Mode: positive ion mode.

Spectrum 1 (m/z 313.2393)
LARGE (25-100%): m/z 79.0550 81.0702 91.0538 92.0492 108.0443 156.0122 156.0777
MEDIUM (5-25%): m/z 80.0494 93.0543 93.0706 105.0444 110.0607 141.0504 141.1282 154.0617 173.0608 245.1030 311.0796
Ion formula C18H33O4+; adduct and structure open. Much of the strong signal is not assigned to this ion. Retention 3.1 min.

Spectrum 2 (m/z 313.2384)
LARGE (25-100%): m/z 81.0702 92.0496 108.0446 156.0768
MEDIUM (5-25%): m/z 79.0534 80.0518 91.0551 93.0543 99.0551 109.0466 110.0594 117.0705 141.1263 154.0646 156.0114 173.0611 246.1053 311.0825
Ion formula C18H33O4+; adduct and structure open. This scan alone may not settle the call. Much of the strong signal is not assigned to this ion. Retention 3.1 min.

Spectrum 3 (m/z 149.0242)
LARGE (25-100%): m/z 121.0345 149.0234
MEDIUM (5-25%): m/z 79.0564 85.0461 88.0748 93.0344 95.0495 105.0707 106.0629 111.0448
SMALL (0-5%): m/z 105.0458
Ion formula C8H5O3+; adduct and structure open. This scan alone may not settle the call. Retention 3.1 min.

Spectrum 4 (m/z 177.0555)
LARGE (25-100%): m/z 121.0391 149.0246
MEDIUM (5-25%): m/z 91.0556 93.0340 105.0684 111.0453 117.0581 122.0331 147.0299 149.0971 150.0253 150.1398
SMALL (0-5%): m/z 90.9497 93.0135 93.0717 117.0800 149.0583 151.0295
Ion C10H9O3+, likely [M+H]+ of C10H8O3; structure open. This scan alone may not settle the call. (p = 0.81). Retention 3.2 min.
Peaks: 91.0556: C7H7+; 93.0340: C6H5O+; 111.0453: C6H7O2+; 149.0246: C8H5O3+
Possible structures (probability): Monoethyl phthalate, CCOC(=O)c1ccccc1C(=O)O as [M+H-H2O]+ (0.08); 1a-methyl-7aH-oxireno[2,3-b]chromen-7-one, CC12Oc3ccccc3C(=O)C1O2 as [M+H]+ (0.08); not listed (0.84)

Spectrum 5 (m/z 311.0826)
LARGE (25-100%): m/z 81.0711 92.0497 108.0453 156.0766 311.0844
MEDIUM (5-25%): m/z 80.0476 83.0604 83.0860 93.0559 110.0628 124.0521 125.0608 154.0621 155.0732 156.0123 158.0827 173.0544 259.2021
Likely Sulfadimethoxine, COc1cc(NS(=O)(=O)c2ccc(N)cc2)nc(OC)n1 (C12H14N4O4S, [M+H]+). Likely class: Benzene and substituted derivatives. (p = 0.77). Retention 3.2 min.
Peaks: 81.0711: C6H9+; 83.0604: C4H7N2+; 83.0860: C6H11+; 92.0497: C6H6N+ from *c1ccc(N)cc1; 108.0453: C6H6NO+; 125.0608: C7H9O2+; 154.0621: C6H8N3O2+ from *Nc1cc(OC)nc(OC)n1; 156.0123: C6H6NO2S+ from *S(=O)(=O)c1ccc(N)cc1; 156.0766: C6H10N3O2+ from *Nc1cc(OC)nc(OC)n1; 173.0544: C6H9N2O4+; 311.0844: precursor
Possible structures for C12H14N4O4S [M+H]+ (probability): Sulfadimethoxine, COc1cc(NS(=O)(=O)c2ccc(N)cc2)nc(OC)n1 (0.77); sulphamoprine, COc1cc(OC)nc(NS(=O)(=O)c2ccc(N)cc2)n1 (0.08); 2-amino-N-(4,6-dimethoxypyrimidin-2-yl)benzenesulfonamide, COc1cc(OC)nc(NS(=O)(=O)c2ccccc2N)n1 (0.03); Sulfadoxine, COc1ncnc(NS(=O)(=O)c2ccc(N)cc2)c1OC (0.03); not listed (0.09)

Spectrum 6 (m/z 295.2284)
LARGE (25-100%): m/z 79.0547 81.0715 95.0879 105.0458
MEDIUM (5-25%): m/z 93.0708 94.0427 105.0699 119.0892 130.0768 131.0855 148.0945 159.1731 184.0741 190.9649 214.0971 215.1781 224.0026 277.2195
Ion formula C18H31O3+; adduct and structure open. Much of the strong signal is not assigned to this ion. Retention 3.2 min.

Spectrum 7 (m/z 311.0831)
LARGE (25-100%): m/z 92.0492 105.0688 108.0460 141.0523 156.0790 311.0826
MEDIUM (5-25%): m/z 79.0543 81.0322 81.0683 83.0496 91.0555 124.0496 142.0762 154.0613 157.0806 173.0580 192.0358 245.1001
Likely Sulfadimethoxine, COc1cc(NS(=O)(=O)c2ccc(N)cc2)nc(OC)n1 (C12H14N4O4S, [M+H]+). Likely class: Benzene and substituted derivatives. (p = 0.80). Retention 3.3 min.
Peaks: 79.0543: C6H7+; 83.0496: C5H7O+; 91.0555: C7H7+; 92.0492: C6H6N+ from *c1ccc(N)cc1; 105.0688: C8H9+; 124.0496: C5H6N3O+; 154.0613: C6H8N3O2+ from *Nc1cc(OC)nc(OC)n1; 311.0826: precursor
Possible structures for C12H14N4O4S [M+H]+ (probability): Sulfadimethoxine, COc1cc(NS(=O)(=O)c2ccc(N)cc2)nc(OC)n1 (0.80); sulphamoprine, COc1cc(OC)nc(NS(=O)(=O)c2ccc(N)cc2)n1 (0.09); not listed (0.11)

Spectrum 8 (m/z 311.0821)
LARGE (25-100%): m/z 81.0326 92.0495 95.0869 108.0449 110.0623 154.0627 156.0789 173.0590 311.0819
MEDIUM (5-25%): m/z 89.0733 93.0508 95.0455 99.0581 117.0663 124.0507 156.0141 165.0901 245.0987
Likely Sulfadimethoxine, COc1cc(NS(=O)(=O)c2ccc(N)cc2)nc(OC)n1 (C12H14N4O4S, [M+H]+). Likely class: Benzene and substituted derivatives. (p = 0.78). Retention 3.3 min.
Peaks: 81.0326: C5H5O+; 92.0495: C6H6N+ from *c1ccc(N)cc1; 95.0869: C7H11+; 108.0449: C6H6NO+; 117.0663: C4H9N2O2+; 124.0507: C5H6N3O+; 311.0819: precursor
Possible structures for C12H14N4O4S [M+H]+ (probability): Sulfadimethoxine, COc1cc(NS(=O)(=O)c2ccc(N)cc2)nc(OC)n1 (0.78); sulphamoprine, COc1cc(OC)nc(NS(=O)(=O)c2ccc(N)cc2)n1 (0.08); Sulfadoxine, COc1ncnc(NS(=O)(=O)c2ccc(N)cc2)c1OC (0.07); not listed (0.07)

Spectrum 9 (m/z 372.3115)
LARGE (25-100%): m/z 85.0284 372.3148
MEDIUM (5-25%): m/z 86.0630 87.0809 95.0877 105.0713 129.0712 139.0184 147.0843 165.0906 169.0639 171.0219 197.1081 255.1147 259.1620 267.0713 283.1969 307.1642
Ion formula C21H42NO4+; adduct and structure open. This scan alone may not settle the call. Retention 3.3 min.

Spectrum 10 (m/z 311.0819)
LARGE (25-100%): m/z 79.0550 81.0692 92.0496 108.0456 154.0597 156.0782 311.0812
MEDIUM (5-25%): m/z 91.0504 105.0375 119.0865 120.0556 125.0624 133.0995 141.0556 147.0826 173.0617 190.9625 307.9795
Likely Sulfadimethoxine, COc1cc(NS(=O)(=O)c2ccc(N)cc2)nc(OC)n1 (C12H14N4O4S, [M+H]+). Likely class: Benzene and substituted derivatives. (p = 0.78). Retention 3.4 min.
Peaks: 79.0550: C6H7+; 81.0692: C6H9+; 91.0504: C2H7N2O2+; 92.0496: C6H6N+ from *c1ccc(N)cc1; 105.0375: C4H9OS+; 108.0456: C6H6NO+; 119.0865: C9H11+; 120.0556: C6H6N3+; 141.0556: C7H9O3+; 311.0812: precursor
Possible structures for C12H14N4O4S [M+H]+ (probability): Sulfadimethoxine, COc1cc(NS(=O)(=O)c2ccc(N)cc2)nc(OC)n1 (0.78); Sulfadoxine, COc1ncnc(NS(=O)(=O)c2ccc(N)cc2)c1OC (0.11); sulphamoprine, COc1cc(OC)nc(NS(=O)(=O)c2ccc(N)cc2)n1 (0.06); not listed (0.05)

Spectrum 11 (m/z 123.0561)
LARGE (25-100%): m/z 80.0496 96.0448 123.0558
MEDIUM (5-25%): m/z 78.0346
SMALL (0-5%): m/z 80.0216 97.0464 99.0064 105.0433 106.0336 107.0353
Likely Nicotinamide, NC(=O)c1cccnc1 (C6H6N2O, [M+H]+). Likely class: Pyridines and derivatives. (p = 0.90). Retention 3.4 min.
Peaks: 78.0346: C5H4N+; 80.0496: C5H6N+; 96.0448: C5H6NO+; 123.0558: precursor
Possible structures for C6H6N2O [M+H]+ (probability): Nicotinamide, NC(=O)c1cccnc1 (0.90); not listed (0.10)

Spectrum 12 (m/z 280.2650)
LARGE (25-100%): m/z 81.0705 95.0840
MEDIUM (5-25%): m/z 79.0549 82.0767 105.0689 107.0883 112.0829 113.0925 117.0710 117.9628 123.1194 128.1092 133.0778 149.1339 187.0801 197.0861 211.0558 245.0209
Ion formula C18H34NO+; adduct and structure open. Retention 3.5 min.

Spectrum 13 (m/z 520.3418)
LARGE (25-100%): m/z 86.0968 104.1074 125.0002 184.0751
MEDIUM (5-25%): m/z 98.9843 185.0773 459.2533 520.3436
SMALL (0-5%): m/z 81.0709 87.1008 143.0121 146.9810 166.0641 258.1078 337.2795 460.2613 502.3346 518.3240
Ion C26H51NO7P+, likely [M+H]+ of C26H50NO7P; structure open. Likely class: Glycerophospholipids. (p = 0.92). Retention 3.5 min.
Peaks: 81.0709: C6H9+; 86.0968: C5H12N+; 98.9843: H4O4P+; 104.1074: C5H14NO+; 125.0002: C2H6O4P+; 520.3436: precursor

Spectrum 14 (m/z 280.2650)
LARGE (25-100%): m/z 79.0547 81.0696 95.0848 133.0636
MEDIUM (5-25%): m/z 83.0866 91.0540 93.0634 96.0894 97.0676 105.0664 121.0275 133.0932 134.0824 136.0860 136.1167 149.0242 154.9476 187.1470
Ion formula C18H34NO+; adduct and structure open. Retention 3.5 min.

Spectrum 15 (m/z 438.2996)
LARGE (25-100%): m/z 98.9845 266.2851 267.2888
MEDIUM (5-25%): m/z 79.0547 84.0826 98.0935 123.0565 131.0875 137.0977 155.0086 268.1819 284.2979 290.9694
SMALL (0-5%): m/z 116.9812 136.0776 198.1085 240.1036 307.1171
A weak lead: LPE O-16:1, C21H44NO6P, [M+H]+. (p = 0.58). Retention 3.5 min.
Peaks: 79.0547: C6H7+; 98.9845: H4O4P+; 266.2851: C18H36N+

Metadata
Sample origin: Mus musculus
Instrument: maXis
Health: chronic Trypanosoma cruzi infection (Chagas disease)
Material: heart tissue
Study: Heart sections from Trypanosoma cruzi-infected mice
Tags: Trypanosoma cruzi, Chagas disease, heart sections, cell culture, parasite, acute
